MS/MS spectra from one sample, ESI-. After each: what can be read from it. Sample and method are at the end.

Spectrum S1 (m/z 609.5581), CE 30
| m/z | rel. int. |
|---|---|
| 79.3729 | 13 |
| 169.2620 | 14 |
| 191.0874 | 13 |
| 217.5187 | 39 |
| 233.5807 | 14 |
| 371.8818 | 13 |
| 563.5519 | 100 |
The ion is C37H73N2O4-. It comes off at 6.5 min.

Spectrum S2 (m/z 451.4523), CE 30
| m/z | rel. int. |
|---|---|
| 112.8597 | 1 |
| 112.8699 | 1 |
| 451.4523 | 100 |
Best ion formula, uncertain: C30H59O2-. It comes off at 7.2 min.

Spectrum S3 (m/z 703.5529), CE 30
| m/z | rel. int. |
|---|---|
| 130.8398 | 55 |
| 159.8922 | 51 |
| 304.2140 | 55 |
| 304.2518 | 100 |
Best ion formula, uncertain: C43H75O7-. A better scan would help confirm this. Some main peaks are unassigned, so the spectrum may be mixed. It comes off at 6.7 min.

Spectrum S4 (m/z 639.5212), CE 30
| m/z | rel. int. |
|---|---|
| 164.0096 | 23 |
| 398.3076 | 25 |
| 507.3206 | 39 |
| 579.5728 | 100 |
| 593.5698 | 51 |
Likely inorganic or metal-containing ion. A better scan would help confirm this. (p = 0.78). It comes off at 6.8 min.

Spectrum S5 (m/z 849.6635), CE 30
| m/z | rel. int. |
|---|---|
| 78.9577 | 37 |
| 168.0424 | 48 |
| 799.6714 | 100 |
Best ion formula, uncertain: C47H95ClN2O6P-. A better scan would help confirm this. It comes off at 7.3 min.

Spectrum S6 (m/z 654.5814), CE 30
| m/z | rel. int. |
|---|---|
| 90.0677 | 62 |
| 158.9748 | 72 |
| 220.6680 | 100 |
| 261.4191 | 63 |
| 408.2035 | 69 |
Likely inorganic or metal-containing ion. A better scan would help confirm this. (p = 0.78). It comes off at 7.0 min.

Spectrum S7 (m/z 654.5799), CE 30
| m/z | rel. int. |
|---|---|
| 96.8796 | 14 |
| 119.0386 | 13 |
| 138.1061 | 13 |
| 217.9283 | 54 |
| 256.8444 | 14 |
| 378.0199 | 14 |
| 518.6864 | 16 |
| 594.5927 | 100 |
Likely inorganic or metal-containing ion. (p = 0.65). It comes off at 7.1 min.

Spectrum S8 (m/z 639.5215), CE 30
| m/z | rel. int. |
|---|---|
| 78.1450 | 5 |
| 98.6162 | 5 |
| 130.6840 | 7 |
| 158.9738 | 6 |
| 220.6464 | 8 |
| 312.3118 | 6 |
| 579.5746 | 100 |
Likely inorganic or metal-containing ion. A better scan would help confirm this. (p = 0.78). It comes off at 6.7 min.

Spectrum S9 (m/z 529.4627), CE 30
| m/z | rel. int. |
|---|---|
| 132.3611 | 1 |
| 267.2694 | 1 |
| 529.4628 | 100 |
Tentatively Irganox 1076, CCCCCCCCCCCCCCCCCCOC(=O)CCc1cc(C(C)(C)C)c(O)c(C(C)(C)C)c1 or a related isomer (C35H62O3, [M-H]-). A better scan would help confirm this. (p = 0.68). It comes off at 6.7 min.
Chance of each structure for C35H62O3 [M-H]-: Irganox 1076, CCCCCCCCCCCCCCCCCCOC(=O)CCc1cc(C(C)(C)C)c(O)c(C(C)(C)C)c1 (0.27); octadecyl 3-(2,3-ditert-butyl-4-hydroxyphenyl)propanoate, CCCCCCCCCCCCCCCCCCOC(=O)CCc1ccc(O)c(C(C)(C)C)c1C(C)(C)C (0.06); octadecyl 3-(2,6-ditert-butyl-4-hydroxyphenyl)propanoate, CCCCCCCCCCCCCCCCCCOC(=O)CCc1c(C(C)(C)C)cc(O)cc1C(C)(C)C (0.05); CCCCCCCCCCCC(CCCCCC)OC(=O)CCc1cc(C(C)(C)C)c(O)c(C(C)(C)C)c1 (0.03); octadecyl 3-(2,5-ditert-butyl-4-hydroxyphenyl)propanoate, CCCCCCCCCCCCCCCCCCOC(=O)CCc1cc(C(C)(C)C)c(O)cc1C(C)(C)C (0.03); other (0.56)
Peak assignments: 267.2694 C18H35O-; 529.4628 precursor

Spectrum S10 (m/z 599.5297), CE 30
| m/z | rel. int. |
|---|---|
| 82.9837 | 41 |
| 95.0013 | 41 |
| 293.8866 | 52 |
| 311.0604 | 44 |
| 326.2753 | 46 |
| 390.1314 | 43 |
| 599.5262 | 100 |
The ion is C36H72ClN2O2-. This ion alone may not settle the call. It comes off at 6.4 min.

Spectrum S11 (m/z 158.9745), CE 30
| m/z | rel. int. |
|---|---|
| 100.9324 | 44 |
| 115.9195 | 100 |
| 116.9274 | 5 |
Likely inorganic or metal-containing ion. (p = 0.80). It comes off at 6.7 min.

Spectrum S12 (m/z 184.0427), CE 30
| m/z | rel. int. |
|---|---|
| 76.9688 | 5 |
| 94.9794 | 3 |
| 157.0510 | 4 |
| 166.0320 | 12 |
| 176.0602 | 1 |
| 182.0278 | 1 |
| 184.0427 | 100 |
Mass differences fit H2O to 166.0320. It comes off at 6.7 min.

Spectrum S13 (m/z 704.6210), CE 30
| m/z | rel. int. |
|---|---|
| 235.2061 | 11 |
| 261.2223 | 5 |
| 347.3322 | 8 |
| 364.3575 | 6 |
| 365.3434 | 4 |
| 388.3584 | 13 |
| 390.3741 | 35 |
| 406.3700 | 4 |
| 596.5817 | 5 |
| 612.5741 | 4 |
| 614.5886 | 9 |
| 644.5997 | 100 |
Tentatively the lipid Cer 42:3;O2 (C42H79NO3, [M+CH3COO]-). (p = 0.61). It comes off at 6.9 min.
Peak assignments: 235.2061 C16H27O-; 261.2223 C18H29O-; 347.3322 C24H43O-; 364.3575 C24H46NO-; 365.3434 C24H45O2-; 388.3584 C26H46NO-; 390.3741 C26H48NO-; 406.3700 C26H48NO2-; 612.5741 C41H74NO2- (C3H8O3 lost); 614.5886 C41H76NO2- (C3H6O3 lost); 644.5997 C42H78NO3- (C2H4O2 lost)

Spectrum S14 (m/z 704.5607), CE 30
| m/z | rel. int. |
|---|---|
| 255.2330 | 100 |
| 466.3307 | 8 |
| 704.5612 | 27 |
Likely formula C39H80NO7P ([M-H]-, ion C39H79NO7P-). Likely class: Glycerophospholipids. (p = 0.98). It comes off at 6.5 min.
Peak assignments: 255.2330 C16H31O2-; 466.3307 C23H49NO6P-; 704.5612 precursor

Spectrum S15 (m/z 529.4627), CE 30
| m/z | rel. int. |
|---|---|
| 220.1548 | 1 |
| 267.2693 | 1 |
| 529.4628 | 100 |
Tentatively Irganox 1076, CCCCCCCCCCCCCCCCCCOC(=O)CCc1cc(C(C)(C)C)c(O)c(C(C)(C)C)c1 or a related isomer (C35H62O3, [M-H]-). A better scan would help confirm this. (p = 0.68). It comes off at 6.7 min.
Chance of each structure for C35H62O3 [M-H]-: Irganox 1076, CCCCCCCCCCCCCCCCCCOC(=O)CCc1cc(C(C)(C)C)c(O)c(C(C)(C)C)c1 (0.27); octadecyl 3-(2,3-ditert-butyl-4-hydroxyphenyl)propanoate, CCCCCCCCCCCCCCCCCCOC(=O)CCc1ccc(O)c(C(C)(C)C)c1C(C)(C)C (0.06); octadecyl 3-(2,6-ditert-butyl-4-hydroxyphenyl)propanoate, CCCCCCCCCCCCCCCCCCOC(=O)CCc1c(C(C)(C)C)cc(O)cc1C(C)(C)C (0.05); CCCCCCCCCCCC(CCCCCC)OC(=O)CCc1cc(C(C)(C)C)c(O)c(C(C)(C)C)c1 (0.03); octadecyl 3-(2,5-ditert-butyl-4-hydroxyphenyl)propanoate, CCCCCCCCCCCCCCCCCCOC(=O)CCc1cc(C(C)(C)C)c(O)cc1C(C)(C)C (0.03); other (0.56)
Peak assignments: 267.2693 C18H35O-; 529.4628 precursor

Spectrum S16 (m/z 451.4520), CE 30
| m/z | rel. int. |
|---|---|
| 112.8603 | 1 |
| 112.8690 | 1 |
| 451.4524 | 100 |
Best ion formula, uncertain: C30H59O2-. It comes off at 7.2 min.

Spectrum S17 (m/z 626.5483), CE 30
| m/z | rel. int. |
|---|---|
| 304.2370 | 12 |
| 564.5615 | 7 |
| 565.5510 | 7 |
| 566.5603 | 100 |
Likely inorganic or metal-containing ion. A better scan would help confirm this. (p = 0.78). It comes off at 6.4 min.

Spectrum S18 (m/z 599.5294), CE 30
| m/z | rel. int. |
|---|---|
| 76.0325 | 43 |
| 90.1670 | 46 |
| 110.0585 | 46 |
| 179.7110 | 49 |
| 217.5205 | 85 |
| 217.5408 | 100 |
The ion is C36H72ClN2O2-. This ion alone may not settle the call. Some main peaks are unassigned, so the spectrum may be mixed. It comes off at 6.3 min.

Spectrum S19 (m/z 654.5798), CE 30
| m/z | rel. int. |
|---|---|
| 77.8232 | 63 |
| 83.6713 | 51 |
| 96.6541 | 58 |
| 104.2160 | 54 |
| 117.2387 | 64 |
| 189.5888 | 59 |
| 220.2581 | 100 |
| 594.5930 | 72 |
Likely inorganic or metal-containing ion. A better scan would help confirm this. (p = 0.78). It comes off at 7.1 min.

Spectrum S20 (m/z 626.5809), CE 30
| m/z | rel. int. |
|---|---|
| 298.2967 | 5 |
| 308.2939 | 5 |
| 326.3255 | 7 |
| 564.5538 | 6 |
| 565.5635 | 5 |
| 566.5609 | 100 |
Likely inorganic or metal-containing ion. (p = 0.80) The spectrum may be mixed. It comes off at 6.4 min.

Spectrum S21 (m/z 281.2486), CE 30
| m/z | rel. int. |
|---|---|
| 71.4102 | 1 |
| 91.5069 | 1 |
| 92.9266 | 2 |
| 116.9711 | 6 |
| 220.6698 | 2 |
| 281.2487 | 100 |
Likely inorganic or metal-containing ion. A better scan would help confirm this. (p = 0.78). It comes off at 7.0 min.

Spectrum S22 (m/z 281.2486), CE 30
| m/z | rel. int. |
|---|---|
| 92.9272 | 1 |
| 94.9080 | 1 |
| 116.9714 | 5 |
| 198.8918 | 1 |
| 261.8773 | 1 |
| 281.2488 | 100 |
Likely inorganic or metal-containing ion. A better scan would help confirm this. (p = 0.78). It comes off at 7.1 min.

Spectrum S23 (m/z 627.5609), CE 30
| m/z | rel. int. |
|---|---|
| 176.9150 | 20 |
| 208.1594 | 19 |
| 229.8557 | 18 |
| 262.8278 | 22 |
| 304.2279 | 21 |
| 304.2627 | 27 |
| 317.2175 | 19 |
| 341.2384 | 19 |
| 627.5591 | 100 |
The ion is C38H76ClN2O2-. This ion alone may not settle the call. It comes off at 7.1 min.

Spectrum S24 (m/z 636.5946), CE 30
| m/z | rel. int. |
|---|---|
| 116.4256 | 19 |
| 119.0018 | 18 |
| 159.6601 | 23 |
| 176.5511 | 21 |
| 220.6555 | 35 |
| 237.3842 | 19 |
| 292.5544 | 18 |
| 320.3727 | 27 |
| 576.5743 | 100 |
The ion is C40H78NO4-. Some main peaks are unassigned, so the spectrum may be mixed. It comes off at 6.9 min.

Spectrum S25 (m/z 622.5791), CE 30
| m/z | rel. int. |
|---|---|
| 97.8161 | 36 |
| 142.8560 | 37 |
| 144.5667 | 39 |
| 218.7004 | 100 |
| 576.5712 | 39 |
Best ion formula, uncertain: C39H76NO4-. A better scan would help confirm this. Some main peaks are unassigned, so the spectrum may be mixed. It comes off at 6.9 min.

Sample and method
Sample origin: Homo sapiens
MS platform: Thermo Q Exactive HF hybrid Orbitrap
Sample: genotype: HADHA mutant; time: 6 days; material: iPSC-derived cardiomyocytes; treatment: fatty acid supplementation; mass range: lowmz; method: reversed phase C18, negative mode
Title: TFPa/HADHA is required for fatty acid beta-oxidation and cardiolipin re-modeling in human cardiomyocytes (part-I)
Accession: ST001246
